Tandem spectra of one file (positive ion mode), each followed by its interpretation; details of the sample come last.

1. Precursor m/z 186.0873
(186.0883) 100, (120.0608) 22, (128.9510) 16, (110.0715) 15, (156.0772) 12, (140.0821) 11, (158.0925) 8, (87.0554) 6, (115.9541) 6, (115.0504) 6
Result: Best ion formula, uncertain: C7H12N3O3+. RT = 0.7 min

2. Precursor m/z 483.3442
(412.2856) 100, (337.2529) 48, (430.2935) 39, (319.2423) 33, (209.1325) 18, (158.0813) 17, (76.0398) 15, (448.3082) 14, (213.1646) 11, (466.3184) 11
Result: Tentatively glycocholic acid, CC(CCC(=O)NCC(=O)O)C1CCC2C3C(O)CC4CC(O)CCC4(C)C3CC(O)C12C (C26H43NO6, [M+NH4]+). Confidence 0.69. RT = 8.5 min.
Possible structures for C26H43NO6 [M+NH4]+ (probability): glycocholic acid, CC(CCC(=O)NCC(=O)O)C1CCC2C3C(O)CC4CC(O)CCC4(C)C3CC(O)C12C: 0.69; glycohyocholic acid, CC(CCC(=O)NCC(=O)O)C1CCC2C3C(O)C(O)C4CC(O)CCC4(C)C3CCC12C: 0.05; not listed: 0.26
Peaks: 466.3184: C26H44NO6+ loss of NH3; 412.2856: C26H38NO3+ loss of H9NO3; 337.2529: C24H33O+; 319.2423: C24H31+; 213.1646: C16H21+; 209.1325: C16H17+; 158.0813: C7H12NO3+; 76.0398: C2H6NO2+

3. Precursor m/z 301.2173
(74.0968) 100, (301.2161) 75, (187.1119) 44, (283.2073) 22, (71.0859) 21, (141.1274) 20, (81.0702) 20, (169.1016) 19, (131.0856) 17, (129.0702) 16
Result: Composition C20H29O2+; not identified further. Confidence 0.99. RT = 8.8 min.
Peaks: 301.2161: precursor; 187.1119: C13H15O+; 169.1016: C13H13+; 141.1274: C9H17O+; 131.0856: C10H11+; 129.0702: C10H9+; 81.0702: C6H9+; 71.0859: C5H11+

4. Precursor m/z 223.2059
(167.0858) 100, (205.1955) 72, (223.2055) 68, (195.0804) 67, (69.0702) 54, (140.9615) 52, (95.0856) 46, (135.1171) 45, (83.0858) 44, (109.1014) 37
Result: Composition C15H27O+; not identified further. Confidence 1.00. RT = 11.0 min.
Peaks: 223.2055: precursor; 205.1955: C15H25+ loss of H2O; 135.1171: C10H15+ loss of C5H12O; 109.1014: C8H13+; 95.0856: C7H11+; 83.0858: C6H11+; 69.0702: C5H9+

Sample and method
Mass spectrometer: Q Exactive
Run details: material: Beef; extract: methanol-water 4:1; method: reverse phase C18, positive ESI, Q Exactive
Project: Burger ingredients common human diet
